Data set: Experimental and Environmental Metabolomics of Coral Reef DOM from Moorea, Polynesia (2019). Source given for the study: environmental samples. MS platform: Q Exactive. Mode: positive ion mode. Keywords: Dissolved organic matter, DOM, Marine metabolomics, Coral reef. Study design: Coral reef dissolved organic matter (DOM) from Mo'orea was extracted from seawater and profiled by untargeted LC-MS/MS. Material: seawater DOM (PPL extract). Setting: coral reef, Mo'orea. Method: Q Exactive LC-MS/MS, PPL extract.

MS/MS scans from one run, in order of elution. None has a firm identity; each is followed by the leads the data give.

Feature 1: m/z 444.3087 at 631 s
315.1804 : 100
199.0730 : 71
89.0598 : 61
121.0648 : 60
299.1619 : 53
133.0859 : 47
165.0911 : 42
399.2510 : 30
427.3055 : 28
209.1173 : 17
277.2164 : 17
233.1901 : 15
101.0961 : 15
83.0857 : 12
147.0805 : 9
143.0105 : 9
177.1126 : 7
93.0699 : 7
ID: Tentative composition C20H47NO7P+. This scan alone may not settle the call.
Peak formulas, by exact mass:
399.2510 C18H40O7P+
299.1619 C12H28O6P+
277.2164 C18H29O2+
233.1901 C16H25O+
209.1173 C12H17O3+
199.0730 C6H16O5P+
177.1126 C8H17O4+
165.0911 C10H13O2+
147.0805 C10H11O+
143.0105 C2H8O5P+
133.0859 C6H13O3+
121.0648 C8H9O+
101.0961 C6H13O+
93.0699 C7H9+
89.0598 C4H9O2+
83.0857 C6H11+

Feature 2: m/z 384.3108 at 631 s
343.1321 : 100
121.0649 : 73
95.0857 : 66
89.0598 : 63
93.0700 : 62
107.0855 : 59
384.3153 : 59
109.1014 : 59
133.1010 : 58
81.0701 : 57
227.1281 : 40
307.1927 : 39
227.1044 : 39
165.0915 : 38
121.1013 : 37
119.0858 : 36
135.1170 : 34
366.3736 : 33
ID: Likely formula C22H38O4 ([M+NH4]+, ion C22H42NO4+).
Peak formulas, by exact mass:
384.3153 C22H42NO4+ (precursor)
227.1281 C12H19O4+
165.0915 C10H13O2+
135.1170 C10H15+
133.1010 C10H13+
121.1013 C9H13+
121.0649 C8H9O+
119.0858 C9H11+
109.1014 C8H13+
107.0855 C8H11+
95.0857 C7H11+
93.0700 C7H9+
81.0701 C6H9+

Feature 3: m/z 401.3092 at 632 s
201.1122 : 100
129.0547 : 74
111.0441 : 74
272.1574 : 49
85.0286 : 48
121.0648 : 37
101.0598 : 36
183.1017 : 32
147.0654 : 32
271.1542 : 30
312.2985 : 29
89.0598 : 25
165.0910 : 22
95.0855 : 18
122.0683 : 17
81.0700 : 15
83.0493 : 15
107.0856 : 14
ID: Tentative composition C22H42NO5+. The selected precursor is its M+1 isotope peak.

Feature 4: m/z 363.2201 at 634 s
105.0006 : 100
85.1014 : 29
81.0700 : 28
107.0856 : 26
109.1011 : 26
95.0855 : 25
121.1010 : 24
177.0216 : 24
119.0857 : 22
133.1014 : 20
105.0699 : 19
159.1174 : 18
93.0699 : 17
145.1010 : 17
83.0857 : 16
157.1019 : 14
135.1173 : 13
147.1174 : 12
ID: Tentative composition C18H35O5S+. The call may need more than this one scan.
Peak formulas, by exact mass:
177.0216 C6H9O4S+
159.1174 C12H15+
157.1019 C12H13+
147.1174 C11H15+
145.1010 C11H13+
135.1173 C10H15+
133.1014 C10H13+
121.1010 C9H13+
119.0857 C9H11+
109.1011 C8H13+
107.0856 C8H11+
105.0699 C8H9+
105.0006 C3H5O2S+
95.0855 C7H11+
93.0699 C7H9+
85.1014 C6H13+
83.0857 C6H11+
81.0700 C6H9+

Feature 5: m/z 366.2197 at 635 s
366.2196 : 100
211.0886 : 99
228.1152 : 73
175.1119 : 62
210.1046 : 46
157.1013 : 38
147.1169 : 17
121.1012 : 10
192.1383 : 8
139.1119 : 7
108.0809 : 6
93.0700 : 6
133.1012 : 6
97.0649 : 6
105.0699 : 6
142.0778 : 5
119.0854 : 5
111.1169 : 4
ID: Small ions: 157.1013 C12H13+, 147.1169 C11H15+, 139.1119 C9H15O+, 133.1012 C10H13+, 121.1012 C9H13+, 119.0854 C9H11+, 108.0809 C7H10N+, 105.0699 C8H9+, 97.0649 C6H9O+, 93.0700 C7H9+. Ranked ion formulas (unconfirmed): C21H33ClNO2+ (100% of fragment height).

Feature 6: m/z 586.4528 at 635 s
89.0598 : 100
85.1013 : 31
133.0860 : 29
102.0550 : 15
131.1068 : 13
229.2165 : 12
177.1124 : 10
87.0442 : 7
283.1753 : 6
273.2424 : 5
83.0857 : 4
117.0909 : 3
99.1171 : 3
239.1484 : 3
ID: Tentatively CCCCCCCCCCCOCCOCCOCCOCCOCCOCCOCCOCCOCCO or a related isomer (C29H60O10, [M+NH4]+).
Peak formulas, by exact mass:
283.1753 C12H27O7+
273.2424 C16H33O3+
229.2165 C14H29O2+
177.1124 C8H17O4+
133.0860 C6H13O3+
131.1068 C7H15O2+
89.0598 C4H9O2+
87.0442 C4H7O2+
85.1013 C6H13+
83.0857 C6H11+

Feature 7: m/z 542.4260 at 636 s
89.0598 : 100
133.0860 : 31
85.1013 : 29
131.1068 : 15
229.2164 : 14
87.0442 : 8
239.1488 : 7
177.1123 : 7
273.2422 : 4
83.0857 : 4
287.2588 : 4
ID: Tentatively CCCCCCCCCCCOCCOCCOCCOCCOCCOCCOCCOCCO or a related isomer (C27H56O9, [M+NH4]+). Likely class: Organooxygen compounds.
Peak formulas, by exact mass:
273.2422 C16H33O3+
239.1488 C10H23O6+
229.2164 C14H29O2+
177.1123 C8H17O4+
133.0860 C6H13O3+
131.1068 C7H15O2+
89.0598 C4H9O2+
87.0442 C4H7O2+
85.1013 C6H13+
83.0857 C6H11+

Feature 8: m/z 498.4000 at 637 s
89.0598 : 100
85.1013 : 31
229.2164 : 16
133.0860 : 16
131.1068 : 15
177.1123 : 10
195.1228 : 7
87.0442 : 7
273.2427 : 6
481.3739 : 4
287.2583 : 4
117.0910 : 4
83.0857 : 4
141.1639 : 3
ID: Tentatively CCCCCCCCCCCOCCOCCOCCOCCOCCOCCOCCO or a related isomer (C25H52O8, [M+NH4]+). Likely class: Organooxygen compounds.
Peak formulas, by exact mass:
481.3739 C25H53O8+
273.2427 C16H33O3+
229.2164 C14H29O2+
195.1228 C8H19O5+
177.1123 C8H17O4+
133.0860 C6H13O3+
131.1068 C7H15O2+
89.0598 C4H9O2+
87.0442 C4H7O2+
85.1013 C6H13+

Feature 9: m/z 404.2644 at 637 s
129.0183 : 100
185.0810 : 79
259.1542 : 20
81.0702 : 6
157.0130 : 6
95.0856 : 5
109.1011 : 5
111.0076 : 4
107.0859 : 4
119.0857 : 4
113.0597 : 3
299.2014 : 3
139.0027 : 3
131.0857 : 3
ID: Likely formula C20H34O7 ([M+NH4]+, ion C20H38NO7+). Likely class: Carboxylic acids and derivatives.
Peak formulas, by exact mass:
259.1542 C13H23O5+
185.0810 C9H13O4+
157.0130 C6H5O5+
129.0183 C5H5O4+
111.0076 C5H3O3+
109.1011 C8H13+
95.0856 C7H11+
81.0702 C6H9+

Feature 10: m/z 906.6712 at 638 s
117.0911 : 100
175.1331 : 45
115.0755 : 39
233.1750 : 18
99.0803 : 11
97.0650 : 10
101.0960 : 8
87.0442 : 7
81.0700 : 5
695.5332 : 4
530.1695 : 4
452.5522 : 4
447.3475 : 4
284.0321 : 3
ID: Likely CC(O)COC(C)COC(C)COC(C)COC(C)COC(C)COC(C)COC(C)COC(C)COC(C)COC(C)COC(C)COC(C)COC(C)COC(C)CO (C45H92O16, [M+NH4]+).
Chance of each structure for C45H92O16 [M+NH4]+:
CC(O)COC(C)COC(C)COC(C)COC(C)COC(C)COC(C)COC(C)COC(C)COC(C)COC(C)COC(C)COC(C)COC(C)COC(C)CO 77%
none of these 23%
Peak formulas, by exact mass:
233.1750 C12H25O4+
175.1331 C9H19O3+
117.0911 C6H13O2+
115.0755 C6H11O2+
101.0960 C6H13O+
99.0803 C6H11O+
97.0650 C6H9O+
87.0442 C4H7O2+
81.0700 C6H9+

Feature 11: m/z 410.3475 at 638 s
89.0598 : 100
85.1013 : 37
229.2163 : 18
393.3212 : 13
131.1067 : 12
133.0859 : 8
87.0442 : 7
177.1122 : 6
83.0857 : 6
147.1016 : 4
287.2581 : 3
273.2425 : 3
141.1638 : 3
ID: Tentatively 2-[2-[2-[2-(2-undecoxyethoxy)ethoxy]ethoxy]ethoxy]ethanol, CCCCCCCCCCCOCCOCCOCCOCCOCCO or a related isomer (C21H44O6, [M+NH4]+). Likely class: Organooxygen compounds.
Peak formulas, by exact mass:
393.3212 C21H45O6+
147.1016 C7H15O3+
131.1067 C7H15O2+
87.0442 C4H7O2+
85.1013 C6H13+
83.0857 C6H11+

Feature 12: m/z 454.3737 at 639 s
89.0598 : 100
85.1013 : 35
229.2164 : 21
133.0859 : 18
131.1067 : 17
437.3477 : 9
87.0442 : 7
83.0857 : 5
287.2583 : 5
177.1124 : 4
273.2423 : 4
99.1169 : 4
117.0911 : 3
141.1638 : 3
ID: Tentatively CCCCCCCCCCCOCCOCCOCCOCCOCCOCCO or a related isomer (C23H48O7, [M+NH4]+). Likely class: Organooxygen compounds.
Peak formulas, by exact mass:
437.3477 C23H49O7+
229.2164 C14H29O2+
177.1124 C8H17O4+
133.0859 C6H13O3+
131.1067 C7H15O2+
89.0598 C4H9O2+
87.0442 C4H7O2+
85.1013 C6H13+
83.0857 C6H11+

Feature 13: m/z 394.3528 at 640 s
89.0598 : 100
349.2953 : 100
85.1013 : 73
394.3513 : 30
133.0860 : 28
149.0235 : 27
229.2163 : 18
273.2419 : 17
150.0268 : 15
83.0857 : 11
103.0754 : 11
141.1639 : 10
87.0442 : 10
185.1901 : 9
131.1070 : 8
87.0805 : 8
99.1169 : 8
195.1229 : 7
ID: Likely formula C21H44O5 ([M+NH4]+, ion C21H48NO5+). This scan alone may not settle the call.
Peak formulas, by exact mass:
394.3513 C21H48NO5+ (precursor)
349.2953 C19H41O5+
195.1229 C8H19O5+
185.1901 C12H25O+
141.1639 C10H21+
131.1070 C7H15O2+
103.0754 C5H11O2+
99.1169 C7H15+
87.0805 C5H11O+
87.0442 C4H7O2+
85.1013 C6H13+
83.0857 C6H11+

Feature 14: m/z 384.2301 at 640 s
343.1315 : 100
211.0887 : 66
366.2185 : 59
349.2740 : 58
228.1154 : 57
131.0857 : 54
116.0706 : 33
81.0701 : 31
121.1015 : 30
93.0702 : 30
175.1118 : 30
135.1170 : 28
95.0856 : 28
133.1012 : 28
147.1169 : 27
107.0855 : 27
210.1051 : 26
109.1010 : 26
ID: Tentative composition C21H35ClNO3+.
Chance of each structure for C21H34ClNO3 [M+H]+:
CC(C)(C)C=CCCC(=O)NCCC(=CCl)C1C(=O)C(C)(C)CCC1O (in silico) 10%
none of these 90%
Peak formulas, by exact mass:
366.2185 C21H33ClNO2+
228.1154 C12H19ClNO+
211.0887 C12H16ClO+
210.1051 C12H17ClN+
175.1118 C12H15O+
147.1169 C11H15+
135.1170 C10H15+
133.1012 C10H13+
131.0857 C10H11+
121.1015 C9H13+
116.0706 C5H10NO2+
109.1010 C8H13+
107.0855 C8H11+
95.0856 C7H11+
93.0702 C7H9+
81.0701 C6H9+

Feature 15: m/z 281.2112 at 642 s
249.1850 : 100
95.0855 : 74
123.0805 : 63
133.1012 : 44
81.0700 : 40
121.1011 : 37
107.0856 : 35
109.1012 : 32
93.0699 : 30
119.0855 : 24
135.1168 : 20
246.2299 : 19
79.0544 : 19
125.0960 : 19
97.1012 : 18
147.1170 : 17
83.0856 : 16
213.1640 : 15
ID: A weak lead: FA 16:3;O methyl ester, C17H28O3, [M+H]+.
Peak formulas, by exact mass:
249.1850 C16H25O2+
213.1640 C16H21+
147.1170 C11H15+
135.1168 C10H15+
133.1012 C10H13+
125.0960 C8H13O+
123.0805 C8H11O+
121.1011 C9H13+
119.0855 C9H11+
109.1012 C8H13+
107.0856 C8H11+
97.1012 C7H13+
95.0855 C7H11+
93.0699 C7H9+
83.0856 C6H11+
81.0700 C6H9+
79.0544 C6H7+
